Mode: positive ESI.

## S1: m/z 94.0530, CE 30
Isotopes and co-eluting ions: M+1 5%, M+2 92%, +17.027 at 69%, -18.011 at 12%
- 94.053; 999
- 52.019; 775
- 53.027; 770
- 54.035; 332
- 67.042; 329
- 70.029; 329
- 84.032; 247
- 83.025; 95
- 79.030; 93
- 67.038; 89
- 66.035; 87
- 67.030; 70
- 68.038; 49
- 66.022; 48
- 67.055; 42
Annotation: Mass differences fit HCN to 67.042. By mass alone: 79.030 C4H3N2+, 67.030 C3H3N2+, 66.035 C4H4N+, 54.035 C3H4N+, 52.019 C3H2N+. tR 23.1 min.

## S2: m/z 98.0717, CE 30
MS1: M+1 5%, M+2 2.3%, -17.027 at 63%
- 81.045; 999 (C4H5N2+ (loss of NH3))
- 98.072; 834 (C4H8N3+ precursor)
- 54.035; 360 (C3H4N+ (loss of CH4N2))
- 57.045; 240 (C2H5N2+ (loss of C2H3N))
- 71.061; 34
Annotation: Likely formula C4H7N3 ([M+H]+, ion C4H8N3+). tR 23.1 min.

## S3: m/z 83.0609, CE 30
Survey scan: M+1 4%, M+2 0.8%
- 83.061; 999 (C4H7N2+ precursor)
- 56.050; 62 (C3H6N+ (loss of HCN))
- 54.035; 13 (C3H4N+ (loss of CH3N))
- 66.035; 13 (C4H4N+ (loss of NH3))
- 55.055; 11
- 56.014; 9
- 55.042; 6
- 75.028; 6
Annotation: Ion formula probably C4H7N2+. tR 23.1 min.
Chance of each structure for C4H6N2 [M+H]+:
Fomepizole, Cc1cn[nH]c1 31%
propanimidoyl cyanide, CCC(=N)C#N 7%
4-methylimidazole, Cc1cnc[nH]1 6%
2-Methylimidazole, Cc1ncc[nH]1 5%
not listed 51%

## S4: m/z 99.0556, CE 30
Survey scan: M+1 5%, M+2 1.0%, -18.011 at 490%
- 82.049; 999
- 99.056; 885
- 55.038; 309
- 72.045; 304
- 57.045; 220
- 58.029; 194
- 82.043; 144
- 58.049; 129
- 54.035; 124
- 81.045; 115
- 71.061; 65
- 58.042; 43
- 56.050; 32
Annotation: Composition C4H7N2O+; not identified further. This ion alone may not settle the call. tR 23.1 min.

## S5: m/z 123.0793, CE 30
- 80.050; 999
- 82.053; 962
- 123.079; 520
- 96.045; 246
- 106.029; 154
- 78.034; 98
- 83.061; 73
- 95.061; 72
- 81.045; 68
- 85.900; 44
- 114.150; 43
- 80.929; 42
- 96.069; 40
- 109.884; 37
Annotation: By mass alone: 95.061 C5H7N2+, 83.061 C4H7N2+, 81.045 C4H5N2+, 80.050 C5H6N+, 78.034 C5H4N+. tR 23.1 min.

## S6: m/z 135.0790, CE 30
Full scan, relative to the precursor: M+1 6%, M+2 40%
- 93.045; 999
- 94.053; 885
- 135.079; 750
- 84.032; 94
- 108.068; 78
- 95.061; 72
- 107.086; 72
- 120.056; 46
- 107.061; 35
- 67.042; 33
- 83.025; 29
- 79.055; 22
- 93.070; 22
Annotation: By mass alone: 107.086 C8H11+, 95.061 C5H7N2+, 93.045 C5H5N2+. tR 23.1 min.

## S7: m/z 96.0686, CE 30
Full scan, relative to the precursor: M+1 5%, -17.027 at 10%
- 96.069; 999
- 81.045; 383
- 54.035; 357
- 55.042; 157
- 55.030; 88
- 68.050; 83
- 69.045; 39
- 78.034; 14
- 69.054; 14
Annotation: By mass alone: 81.045 C4H5N2+, 69.045 C3H5N2+, 68.050 C4H6N+, 55.030 C2H3N2+, 54.035 C3H4N+. tR 23.1 min.

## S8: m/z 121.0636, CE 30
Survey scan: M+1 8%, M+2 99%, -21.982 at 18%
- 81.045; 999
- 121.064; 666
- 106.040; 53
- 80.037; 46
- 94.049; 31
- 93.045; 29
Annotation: By mass alone: 106.040 C5H4N3+, 81.045 C4H5N2+. tR 23.1 min.

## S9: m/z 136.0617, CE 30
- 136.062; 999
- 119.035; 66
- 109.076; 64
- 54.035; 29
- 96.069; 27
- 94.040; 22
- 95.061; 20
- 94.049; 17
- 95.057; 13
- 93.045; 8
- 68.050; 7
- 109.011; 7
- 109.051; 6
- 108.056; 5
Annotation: Composition C5H6N5+; not identified further. This scan alone may not settle the call. The spectrum may be mixed. tR 23.1 min.

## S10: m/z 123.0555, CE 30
- 123.056; 999 (C6H7N2O+ precursor)
- 82.053; 328
- 80.050; 239 (C5H6N+ (loss of HNCO))
- 96.045; 65 (C5H6NO+ (loss of HCN))
- 78.035; 43 (C5H4N+ (loss of CH3NO))
- 106.029; 43 (C6H4NO+ (loss of NH3))
- 95.061; 18 (C5H7N2+ (loss of CO))
- 83.061; 14
- 85.897; 13
- 81.045; 12
- 106.973; 9
Annotation: [M+H]+ of C6H6N2O, probably Nicotinamide, NC(=O)c1cccnc1. The spectrum may be mixed. tR 23.1 min.
Chance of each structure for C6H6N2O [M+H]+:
Nicotinamide, NC(=O)c1cccnc1 88%
not listed 12%

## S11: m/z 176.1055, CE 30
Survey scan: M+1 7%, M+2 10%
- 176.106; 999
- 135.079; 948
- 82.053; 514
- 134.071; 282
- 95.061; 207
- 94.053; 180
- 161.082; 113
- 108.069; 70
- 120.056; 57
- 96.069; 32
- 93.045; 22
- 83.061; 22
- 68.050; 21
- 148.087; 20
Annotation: By mass alone: 134.071 C7H8N3+, 120.056 C6H6N3+. tR 23.1 min.

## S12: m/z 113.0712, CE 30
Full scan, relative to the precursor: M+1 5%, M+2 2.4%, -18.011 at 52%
- 83.061; 999 (C4H7N2+ (loss of CH2O))
- 81.045; 700 (C4H5N2+ (loss of CH4O))
- 113.071; 609 (C5H9N2O+ precursor)
- 54.035; 342 (C3H4N+ (loss of C2H5NO))
- 70.029; 112 (C3H4NO+ (loss of C2H5N))
- 96.008; 85
- 72.045; 67 (C3H6NO+ (loss of C2H3N))
- 85.076; 54 (C4H9N2+ (loss of CO))
- 95.024; 30
- 95.061; 25
- 97.095; 23
- 95.050; 23
Annotation: Likely formula C5H8N2O ([M+H]+, ion C5H9N2O+). tR 23.1 min.
Chance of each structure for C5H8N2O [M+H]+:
4-(methoxymethyl)-1H-pyrazole, COCc1cn[nH]c1 7%
2-methoxy-1,2-dihydropyrazine, COC1C=NC=CN1 5%
not listed 88%

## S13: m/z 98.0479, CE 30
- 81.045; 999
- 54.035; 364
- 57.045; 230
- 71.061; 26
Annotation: By mass alone: 81.045 C4H5N2+, 57.045 C2H5N2+, 54.035 C3H4N+. The spectrum may be mixed. tR 23.1 min.

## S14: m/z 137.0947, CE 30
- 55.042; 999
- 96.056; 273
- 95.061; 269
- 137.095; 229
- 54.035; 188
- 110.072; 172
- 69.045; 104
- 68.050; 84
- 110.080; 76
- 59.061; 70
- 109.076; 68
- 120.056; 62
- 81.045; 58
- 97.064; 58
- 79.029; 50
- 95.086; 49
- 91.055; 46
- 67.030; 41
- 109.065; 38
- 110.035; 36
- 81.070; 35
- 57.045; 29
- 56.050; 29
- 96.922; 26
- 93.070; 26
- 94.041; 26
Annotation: By mass alone: 110.072 C5H8N3+, 109.076 C6H9N2+, 95.061 C5H7N2+, 81.045 C4H5N2+, 79.029 C4H3N2+, 69.045 C3H5N2+, 68.050 C4H6N+, 59.061 C2H7N2+. Commonly read as 110.072 (histidine immonium), though other structures fit. The spectrum may be mixed. tR 23.1 min.

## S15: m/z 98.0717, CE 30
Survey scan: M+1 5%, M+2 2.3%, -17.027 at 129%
- 81.045; 999 (C4H5N2+ (loss of NH3))
- 98.072; 812 (C4H8N3+ precursor)
- 54.035; 398 (C3H4N+ (loss of CH4N2))
- 57.045; 244 (C2H5N2+ (loss of C2H3N))
- 71.061; 31
Annotation: Likely formula C4H7N3 ([M+H]+, ion C4H8N3+). tR 23.1 min.

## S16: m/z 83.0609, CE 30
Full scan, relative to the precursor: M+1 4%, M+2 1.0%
- 83.061; 999 (C4H7N2+ precursor)
- 56.050; 77 (C3H6N+ (loss of HCN))
- 54.035; 30 (C3H4N+ (loss of CH3N))
- 55.055; 26
- 56.014; 22
- 55.042; 11
- 66.034; 10 (C4H4N+ (loss of NH3))
- 55.038; 8
- 55.030; 7 (C2H3N2+ (loss of C2H4))
Annotation: Ion formula probably C4H7N2+. tR 23.2 min.
Chance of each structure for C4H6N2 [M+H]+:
Fomepizole, Cc1cn[nH]c1 31%
propanimidoyl cyanide, CCC(=N)C#N 7%
4-methylimidazole, Cc1cnc[nH]1 6%
2-Methylimidazole, Cc1ncc[nH]1 5%
not listed 51%

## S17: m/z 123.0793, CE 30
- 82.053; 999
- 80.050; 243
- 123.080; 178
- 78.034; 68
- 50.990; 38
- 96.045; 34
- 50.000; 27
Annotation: By mass alone: 80.050 C5H6N+, 78.034 C5H4N+. tR 23.2 min.

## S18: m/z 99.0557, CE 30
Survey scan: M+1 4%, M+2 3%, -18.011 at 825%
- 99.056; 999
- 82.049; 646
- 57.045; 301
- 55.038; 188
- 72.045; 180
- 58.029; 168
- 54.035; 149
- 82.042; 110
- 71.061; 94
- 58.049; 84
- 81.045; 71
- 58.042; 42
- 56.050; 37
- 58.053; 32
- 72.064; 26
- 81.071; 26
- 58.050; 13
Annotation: Composition C4H7N2O+; not identified further. This ion alone may not settle the call. tR 23.2 min.

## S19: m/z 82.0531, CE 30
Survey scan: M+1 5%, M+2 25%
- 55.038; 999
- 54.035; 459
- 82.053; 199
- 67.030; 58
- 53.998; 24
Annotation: By mass alone: 67.030 C3H3N2+, 54.035 C3H4N+. tR 23.2 min.

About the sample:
Organism or sample type: Mus musculus
Instrument: Thermo Q Exactive HF-X Orbitrap
Method: HILIC positive mode
Material: Liver
Treatment: fasting 18 h
Extract: acetonitrile/methanol/water 4/4/2
Genotype: hepatic Pptc7 knockout
Sample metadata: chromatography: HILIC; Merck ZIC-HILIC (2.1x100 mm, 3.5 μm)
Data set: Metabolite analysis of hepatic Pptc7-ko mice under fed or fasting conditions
